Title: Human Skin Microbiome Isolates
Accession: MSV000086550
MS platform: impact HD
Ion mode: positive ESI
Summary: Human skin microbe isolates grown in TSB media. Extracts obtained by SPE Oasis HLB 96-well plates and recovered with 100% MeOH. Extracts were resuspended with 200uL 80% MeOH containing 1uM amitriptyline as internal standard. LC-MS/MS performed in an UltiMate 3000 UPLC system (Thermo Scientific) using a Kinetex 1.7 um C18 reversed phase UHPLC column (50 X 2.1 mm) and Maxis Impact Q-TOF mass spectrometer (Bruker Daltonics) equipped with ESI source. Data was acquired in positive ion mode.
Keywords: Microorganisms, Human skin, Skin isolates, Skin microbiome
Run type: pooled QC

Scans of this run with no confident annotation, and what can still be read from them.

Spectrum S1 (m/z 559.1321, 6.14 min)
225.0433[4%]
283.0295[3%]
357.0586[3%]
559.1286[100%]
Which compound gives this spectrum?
Best ion formula, uncertain: C26H25ClN6NaO3S+. A better scan would help confirm this.
Annotated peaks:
- m/z 357.0586 C22H13O3S+
- m/z 559.1286 C26H25ClN6NaO3S+ (precursor)
Ranked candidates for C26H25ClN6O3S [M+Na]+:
- N#CCCN(C1CCCC1)S(=O)(=O)c1ccc(Nc2ncc3c(n2)-c2ccc(Cl)cc2NC(=O)C3)cc1 (8%)
- [C-]#[N+]CCN(C1CCCC1)S(=O)(=O)c1ccc(Nc2ncc3c(n2)-c2ccc(Cl)cc2NC(=O)C3)cc1 (3%)
- other (89%)

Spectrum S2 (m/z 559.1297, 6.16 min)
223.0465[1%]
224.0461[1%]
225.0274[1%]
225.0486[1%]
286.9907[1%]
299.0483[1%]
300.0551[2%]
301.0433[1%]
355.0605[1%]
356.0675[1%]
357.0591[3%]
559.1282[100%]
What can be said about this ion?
Best ion formula, uncertain: C26H25ClN6NaO3S+. A better scan would help confirm this.
Annotated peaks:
- m/z 223.0465 C6H9ClN6Na+
- m/z 225.0274 C10H6N2NaO3+
- m/z 357.0591 C22H13O3S+
- m/z 559.1282 C26H25ClN6NaO3S+ (precursor)
Ranked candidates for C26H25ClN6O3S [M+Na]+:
- N#CCCN(C1CCCC1)S(=O)(=O)c1ccc(Nc2ncc3c(n2)-c2ccc(Cl)cc2NC(=O)C3)cc1 (8%)
- [C-]#[N+]CCN(C1CCCC1)S(=O)(=O)c1ccc(Nc2ncc3c(n2)-c2ccc(Cl)cc2NC(=O)C3)cc1 (3%)
- other (89%)

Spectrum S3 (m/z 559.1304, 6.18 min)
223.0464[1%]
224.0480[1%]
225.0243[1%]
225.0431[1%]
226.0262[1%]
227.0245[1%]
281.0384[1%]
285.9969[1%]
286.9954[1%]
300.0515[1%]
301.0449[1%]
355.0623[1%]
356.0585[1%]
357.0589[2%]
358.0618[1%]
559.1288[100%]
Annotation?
Best ion formula, uncertain: C26H25ClN6NaO3S+. A better scan would help confirm this.
Annotated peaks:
- m/z 223.0464 C6H9ClN6Na+
- m/z 225.0243 C10H10ClN2S+
- m/z 357.0589 C22H13O3S+
- m/z 559.1288 C26H25ClN6NaO3S+ (precursor)
Ranked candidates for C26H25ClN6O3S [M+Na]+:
- N#CCCN(C1CCCC1)S(=O)(=O)c1ccc(Nc2ncc3c(n2)-c2ccc(Cl)cc2NC(=O)C3)cc1 (8%)
- [C-]#[N+]CCN(C1CCCC1)S(=O)(=O)c1ccc(Nc2ncc3c(n2)-c2ccc(Cl)cc2NC(=O)C3)cc1 (3%)
- other (89%)

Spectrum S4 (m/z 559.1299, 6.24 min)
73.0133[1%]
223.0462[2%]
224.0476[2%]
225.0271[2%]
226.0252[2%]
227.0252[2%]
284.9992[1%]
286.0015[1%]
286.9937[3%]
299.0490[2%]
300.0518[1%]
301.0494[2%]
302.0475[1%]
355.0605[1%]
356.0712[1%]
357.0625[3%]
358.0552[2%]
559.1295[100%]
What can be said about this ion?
Best ion formula, uncertain: C26H25ClN6NaO3S+. A better scan would help confirm this.
Annotated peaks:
- m/z 223.0462 C6H9ClN6Na+
- m/z 284.9992 C13H6ClN4S+
- m/z 559.1295 C26H25ClN6NaO3S+ (precursor)
Ranked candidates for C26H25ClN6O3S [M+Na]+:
- N#CCCN(C1CCCC1)S(=O)(=O)c1ccc(Nc2ncc3c(n2)-c2ccc(Cl)cc2NC(=O)C3)cc1 (8%)
- [C-]#[N+]CCN(C1CCCC1)S(=O)(=O)c1ccc(Nc2ncc3c(n2)-c2ccc(Cl)cc2NC(=O)C3)cc1 (3%)
- other (89%)

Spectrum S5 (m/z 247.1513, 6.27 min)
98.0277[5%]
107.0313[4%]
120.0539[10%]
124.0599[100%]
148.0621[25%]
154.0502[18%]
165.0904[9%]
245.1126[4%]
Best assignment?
No confident match or formula.

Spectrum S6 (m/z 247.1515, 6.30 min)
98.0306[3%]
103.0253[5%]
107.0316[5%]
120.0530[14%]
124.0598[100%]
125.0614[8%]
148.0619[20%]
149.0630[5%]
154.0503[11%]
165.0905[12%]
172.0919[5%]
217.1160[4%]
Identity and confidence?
Not annotated.

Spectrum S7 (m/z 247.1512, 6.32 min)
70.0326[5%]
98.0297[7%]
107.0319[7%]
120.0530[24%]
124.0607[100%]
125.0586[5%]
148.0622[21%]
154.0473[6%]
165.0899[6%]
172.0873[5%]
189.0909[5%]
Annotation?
No annotation.

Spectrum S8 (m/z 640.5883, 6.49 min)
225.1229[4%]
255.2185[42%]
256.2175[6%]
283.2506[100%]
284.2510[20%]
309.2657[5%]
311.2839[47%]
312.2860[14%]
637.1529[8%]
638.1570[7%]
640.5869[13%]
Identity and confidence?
Best ion formula, uncertain: C39H78NO5+.
